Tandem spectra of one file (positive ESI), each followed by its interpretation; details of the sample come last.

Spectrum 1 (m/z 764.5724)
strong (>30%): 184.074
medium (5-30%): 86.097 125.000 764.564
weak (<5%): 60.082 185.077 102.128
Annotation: Tentatively the lipid SM 38:7;O2 (C43H75N2O6P, [M+NH4]+). tR 12.1 min.
Assigned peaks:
  m/z 125.000 C2H6O4P+
  m/z 86.097 C5H12N+
  m/z 60.082 C3H10N+

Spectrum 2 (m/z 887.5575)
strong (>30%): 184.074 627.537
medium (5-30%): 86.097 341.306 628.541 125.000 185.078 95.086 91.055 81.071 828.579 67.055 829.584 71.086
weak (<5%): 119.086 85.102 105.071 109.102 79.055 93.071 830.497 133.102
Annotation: By mass alone: 95.086 C7H11+, 91.055 C7H7+, 86.097 C5H12N+, 81.071 C6H9+, 71.086 C5H11+, 67.055 C5H7+. tR 12.1 min.

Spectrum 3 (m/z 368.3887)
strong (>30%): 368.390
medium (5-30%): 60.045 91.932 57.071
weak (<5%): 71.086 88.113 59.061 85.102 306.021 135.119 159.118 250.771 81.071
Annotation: Tentatively N-docosylacetamide, CCCCCCCCCCCCCCCCCCCCCCNC(C)=O or a related isomer (C24H49NO, [M+H]+). Likely class: Carboxylic acids and derivatives. tR 12.1 min.
Chance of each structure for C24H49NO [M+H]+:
  N-docosylacetamide, CCCCCCCCCCCCCCCCCCCCCCNC(C)=O (0.54)
  none of these (0.46)
Assigned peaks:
  m/z 368.390 C24H50NO+ (precursor)
  m/z 135.119 C10H15+
  m/z 88.113 C5H14N+
  m/z 85.102 C6H13+
  m/z 81.071 C6H9+
  m/z 71.086 C5H11+
  m/z 60.045 C2H6NO+
  m/z 57.071 C4H9+

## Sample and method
Sample origin: Homo sapiens
Acquired on: Q-Exactive
Preparation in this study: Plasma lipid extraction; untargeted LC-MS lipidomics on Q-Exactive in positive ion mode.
Clinical group: early-stage lung cancer
Method: positive mode LC-MS, Q-Exactive
Material: plasma
Project: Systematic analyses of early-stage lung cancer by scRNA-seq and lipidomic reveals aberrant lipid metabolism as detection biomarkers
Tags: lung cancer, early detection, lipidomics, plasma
